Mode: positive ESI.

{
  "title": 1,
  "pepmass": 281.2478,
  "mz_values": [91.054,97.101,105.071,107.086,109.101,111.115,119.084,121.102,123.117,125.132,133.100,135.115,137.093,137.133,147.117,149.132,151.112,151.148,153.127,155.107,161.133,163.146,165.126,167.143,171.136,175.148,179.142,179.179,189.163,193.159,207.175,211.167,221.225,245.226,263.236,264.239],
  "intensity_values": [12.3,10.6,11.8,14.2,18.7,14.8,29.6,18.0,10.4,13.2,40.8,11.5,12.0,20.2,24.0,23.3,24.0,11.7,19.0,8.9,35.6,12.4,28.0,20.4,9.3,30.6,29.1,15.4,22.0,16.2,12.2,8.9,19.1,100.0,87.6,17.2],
  "label": ["C7H7+ loss of C11H26O2","C7H13+ loss of C11H20O2","C8H9+ loss of C10H24O2","C8H11+ loss of C10H22O2","C8H13+ loss of C10H20O2","","C9H11+ loss of C9H22O2","C9H13+ loss of C9H20O2","C9H15+ loss of C9H18O2","C9H17+ loss of C9H16O2","C10H13+ loss of C8H20O2","","","C10H17+ loss of C8H16O2","C11H15+ loss of C7H18O2","C11H17+ loss of C7H16O2","C10H15O+ loss of C8H18O","C11H19+ loss of C7H14O2","C10H17O+ loss of C8H16O","C9H15O2+ loss of C9H18","","","C11H17O+ loss of C7H16O","C11H19O+ loss of C7H14O","","","C12H19O+ loss of C6H14O","C13H23+ loss of C5H10O2","","C13H21O+ loss of C5H12O","C14H23O+ loss of C4H10O","","C16H29+ loss of C2H4O2","C18H29+ loss of 2 H2O","C18H31O+ loss of H2O",""]
}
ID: Ion C18H33O2+, likely [M+H]+ of C18H32O2; structure open. Class: Fatty Acyls. (p = 0.81). RT = 7.5 min

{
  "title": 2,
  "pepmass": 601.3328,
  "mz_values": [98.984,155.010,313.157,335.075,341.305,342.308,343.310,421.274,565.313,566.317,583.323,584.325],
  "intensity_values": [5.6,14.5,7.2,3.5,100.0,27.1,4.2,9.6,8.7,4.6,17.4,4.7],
  "label": ["H4O4P+","C3H8O5P+","","","C21H41O3+","","","","C27H50O10P+ loss of 2 H2O","","C27H52O11P+ loss of H2O",""]
}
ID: Probably LPI 18:0, C27H53O12P, as [M+H]+. (p = 0.78). RT = 7.5 min

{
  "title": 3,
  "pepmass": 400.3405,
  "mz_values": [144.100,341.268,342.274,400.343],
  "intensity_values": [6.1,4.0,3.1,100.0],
  "label": ["","C20H37O4+ loss of C3H9N","","precursor"]
}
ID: Tentative composition C23H46NO4+. (p = 0.65). RT = 7.5 min

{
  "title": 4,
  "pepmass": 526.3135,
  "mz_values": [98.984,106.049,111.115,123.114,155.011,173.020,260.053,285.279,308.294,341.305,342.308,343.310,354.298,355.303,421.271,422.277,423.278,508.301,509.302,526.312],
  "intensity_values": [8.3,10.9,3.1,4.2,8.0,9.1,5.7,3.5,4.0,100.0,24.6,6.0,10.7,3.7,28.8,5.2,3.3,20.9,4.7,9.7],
  "label": ["H4O4P+","C3H8NO3+","","","C3H8O5P+","C3H10O6P+","C6H15NO8P+","","","C21H41O3+ loss of C3H8NO6P","","","","","C21H42O6P+ loss of C3H7NO3","","","C24H47NO8P+ loss of H2O","","precursor"]
}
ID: Probably LPS 18:0, C24H48NO9P, as [M+H]+. (p = 0.74). RT = 7.7 min

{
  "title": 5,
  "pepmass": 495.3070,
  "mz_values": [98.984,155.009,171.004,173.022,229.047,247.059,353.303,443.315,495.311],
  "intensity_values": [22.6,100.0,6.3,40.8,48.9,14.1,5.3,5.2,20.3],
  "label": ["H4O4P+","C3H8O5P+","","C3H10O6P+","C6H14O7P+","","C22H41O3+ loss of C2H7O5P","","precursor"]
}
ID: Ion C24H48O8P+, likely [M+H]+ of C24H47O8P; structure open. Class: Glycerophospholipids. (p = 0.94). RT = 7.7 min

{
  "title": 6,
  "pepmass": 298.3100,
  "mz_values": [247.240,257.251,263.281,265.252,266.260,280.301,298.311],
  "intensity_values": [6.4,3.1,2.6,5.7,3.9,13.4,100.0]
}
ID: The ion is C19H40NO+. RT = 7.7 min

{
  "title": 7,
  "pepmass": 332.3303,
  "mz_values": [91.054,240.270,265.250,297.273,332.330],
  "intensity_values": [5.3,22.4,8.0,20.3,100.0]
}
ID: The ion is C23H42N+. RT = 7.8 min

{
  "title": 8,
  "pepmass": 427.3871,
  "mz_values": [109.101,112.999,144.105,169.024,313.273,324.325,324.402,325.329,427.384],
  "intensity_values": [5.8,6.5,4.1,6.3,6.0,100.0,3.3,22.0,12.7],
  "label": ["C8H13+","","","","C19H37O3+ loss of C6H14N2","C21H42NO+ loss of C4H9NO2","","","precursor"]
}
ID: Ion C25H51N2O3+, likely [M+H]+ of C25H50N2O3; structure open. (p = 0.83). RT = 7.9 min.
Ranked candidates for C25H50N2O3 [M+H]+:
- carboxymethyl-dimethyl-[3-(octadecanoylamino)propyl]azanium, CCCCCCCCCCCCCCCCCC(=O)NCCC[N+](C)(C)CC(=O)[O-]: 0.12
- none of these: 0.88

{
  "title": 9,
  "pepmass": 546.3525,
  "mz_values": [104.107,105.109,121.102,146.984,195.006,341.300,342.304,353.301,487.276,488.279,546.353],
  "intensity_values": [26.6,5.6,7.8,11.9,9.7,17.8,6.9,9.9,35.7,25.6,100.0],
  "label": ["C5H14NO+","","","C4H4O4P+","","","","C20H42NaO3+ loss of C6H12NO4P","C23H45NaO7P+ loss of C3H9N","","precursor"]
}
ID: Tentatively the lipid LPC 18:0 (C26H54NO7P, [M+Na]+). (p = 0.52). RT = 8.0 min

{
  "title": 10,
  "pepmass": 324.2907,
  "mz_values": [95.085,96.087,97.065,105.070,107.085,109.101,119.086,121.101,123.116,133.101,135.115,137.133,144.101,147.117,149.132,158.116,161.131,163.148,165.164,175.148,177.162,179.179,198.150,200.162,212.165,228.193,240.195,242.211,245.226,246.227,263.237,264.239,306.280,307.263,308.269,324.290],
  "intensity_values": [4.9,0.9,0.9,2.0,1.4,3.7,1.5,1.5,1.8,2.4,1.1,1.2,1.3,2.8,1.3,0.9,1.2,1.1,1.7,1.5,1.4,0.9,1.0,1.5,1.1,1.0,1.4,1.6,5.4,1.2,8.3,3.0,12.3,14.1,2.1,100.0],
  "label": ["C7H11+","","C6H9O+","C8H9+","C8H11+","C8H13+","C9H11+","C9H13+","C9H15+","C10H13+ loss of C10H25NO2","","C10H17+ loss of C10H21NO2","","C11H15+ loss of C9H23NO2","C11H17+ loss of C9H21NO2","C8H16NO2+ loss of C12H22","C12H17+ loss of C8H21NO2","C12H19+ loss of C8H19NO2","C12H21+ loss of C8H17NO2","C13H19+ loss of C7H19NO2","","C13H23+ loss of C7H15NO2","","","C12H22NO2+ loss of C8H16","","C14H26NO2+ loss of C6H12","C14H28NO2+ loss of C6H10","C18H29+ loss of C2H9NO2","","C18H31O+ loss of C2H7NO","","C20H36NO+ loss of H2O","C20H35O2+ loss of NH3","","precursor"]
}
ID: Ion C20H38NO2+, likely [M+H]+ of C20H37NO2; structure open. (p = 0.94). RT = 8.0 min

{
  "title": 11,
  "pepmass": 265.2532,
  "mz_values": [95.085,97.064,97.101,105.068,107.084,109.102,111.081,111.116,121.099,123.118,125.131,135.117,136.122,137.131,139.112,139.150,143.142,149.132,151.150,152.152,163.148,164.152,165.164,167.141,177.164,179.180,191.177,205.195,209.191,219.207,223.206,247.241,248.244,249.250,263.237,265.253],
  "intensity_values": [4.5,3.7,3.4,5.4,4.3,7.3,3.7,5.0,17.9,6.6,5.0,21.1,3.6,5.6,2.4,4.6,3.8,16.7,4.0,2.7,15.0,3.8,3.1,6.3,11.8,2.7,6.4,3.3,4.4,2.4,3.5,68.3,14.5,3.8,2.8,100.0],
  "label": ["C7H11+ loss of C11H22O","","C7H13+ loss of C11H20O","","","C8H13+ loss of C10H20O","C7H11O+ loss of C11H22","C8H15+ loss of C10H18O","","","","C10H15+ loss of C8H18O","","","","","C9H19O+ loss of C9H14","C11H17+ loss of C7H16O","","","C12H19+ loss of C6H14O","","C12H21+ loss of C6H12O","","C13H21+ loss of C5H12O","","","C15H25+ loss of C3H8O","","","C15H27O+ loss of C3H6","C18H31+ loss of H2O","","","","precursor"]
}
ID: Ion C18H33O+, likely [M+H-H2O]+ of C18H34O2; structure open. A better scan would help confirm this. (p = 0.78). RT = 8.1 min

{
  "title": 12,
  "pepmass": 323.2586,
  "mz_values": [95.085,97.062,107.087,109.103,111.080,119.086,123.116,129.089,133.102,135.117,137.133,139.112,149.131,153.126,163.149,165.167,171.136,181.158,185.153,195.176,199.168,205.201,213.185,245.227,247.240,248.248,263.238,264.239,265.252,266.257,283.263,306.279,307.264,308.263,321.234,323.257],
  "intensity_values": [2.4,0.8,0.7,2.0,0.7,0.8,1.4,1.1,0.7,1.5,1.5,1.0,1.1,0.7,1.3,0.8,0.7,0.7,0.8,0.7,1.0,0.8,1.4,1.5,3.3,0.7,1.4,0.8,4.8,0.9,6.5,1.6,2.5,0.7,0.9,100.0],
  "label": ["C7H11+","","","","C7H11O+","C9H11+","C9H15+","","C10H13+ loss of C10H22O3","C10H15+ loss of C10H20O3","","C9H15O+ loss of C11H20O2","C11H17+ loss of C9H18O3","","","","","C12H21O+ loss of C8H14O2","C11H21O2+ loss of C9H14O","","","","C13H25O2+ loss of C7H10O","C18H29+ loss of C2H6O3","","","C18H31O+ loss of C2H4O2","","C18H33O+ loss of C2H2O2","","","","","","","precursor"]
}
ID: The ion is C20H35O3+. A better scan would help confirm this. (p = 0.91). RT = 8.1 min

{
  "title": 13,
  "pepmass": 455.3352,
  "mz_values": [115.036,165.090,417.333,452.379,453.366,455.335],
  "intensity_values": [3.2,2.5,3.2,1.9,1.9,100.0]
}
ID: Tentative composition C24H48NaO6+. RT = 8.1 min

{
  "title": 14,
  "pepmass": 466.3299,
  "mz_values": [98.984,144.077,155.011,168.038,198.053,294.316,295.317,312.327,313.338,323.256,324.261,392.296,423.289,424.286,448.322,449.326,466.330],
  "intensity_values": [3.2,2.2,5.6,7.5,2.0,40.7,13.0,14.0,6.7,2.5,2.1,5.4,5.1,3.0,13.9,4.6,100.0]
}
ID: The ion is C23H49NO6P+. A better scan would help confirm this. RT = 8.1 min

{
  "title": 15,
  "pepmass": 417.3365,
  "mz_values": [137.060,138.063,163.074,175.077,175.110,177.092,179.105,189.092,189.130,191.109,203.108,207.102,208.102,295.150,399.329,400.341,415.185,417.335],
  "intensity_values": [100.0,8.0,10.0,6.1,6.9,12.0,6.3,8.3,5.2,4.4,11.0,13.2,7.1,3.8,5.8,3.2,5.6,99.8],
  "label": ["C8H9O2+","","C10H11O2+","","","C11H13O2+","","","","","","","","","","","","precursor"]
}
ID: The ion is C27H45O3+. A better scan would help confirm this. (p = 0.92). RT = 8.1 min

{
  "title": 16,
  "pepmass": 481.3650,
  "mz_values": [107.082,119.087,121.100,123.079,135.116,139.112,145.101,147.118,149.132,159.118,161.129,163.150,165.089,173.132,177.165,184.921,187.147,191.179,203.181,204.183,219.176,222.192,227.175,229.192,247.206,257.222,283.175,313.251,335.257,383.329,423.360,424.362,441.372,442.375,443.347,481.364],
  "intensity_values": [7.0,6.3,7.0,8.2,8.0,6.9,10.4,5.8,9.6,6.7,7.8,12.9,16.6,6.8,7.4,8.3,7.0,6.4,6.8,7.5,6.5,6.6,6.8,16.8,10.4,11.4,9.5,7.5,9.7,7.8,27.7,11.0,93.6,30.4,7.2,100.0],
  "label": ["","","","C8H11O+","C10H15+","C9H15O+","C11H13+","","C11H17+","","","","","C13H17+","","","C14H19+","C14H23+","","","","","","","C17H27O+","","","","","","","","C30H49O2+ loss of HNaO","","C27H48NaO3+ loss of C3H2","precursor"]
}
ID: Ion C30H50NaO3+, likely [M+Na]+ of C30H50O3; structure open. A better scan would help confirm this. (p = 0.81). RT = 8.2 min

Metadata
Organism or sample type: Homo sapiens
Instrument: maXis
Study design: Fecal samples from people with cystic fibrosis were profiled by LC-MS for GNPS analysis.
Clinical group: cystic fibrosis
Material: feces
Data set: CF Fecal study
MassIVE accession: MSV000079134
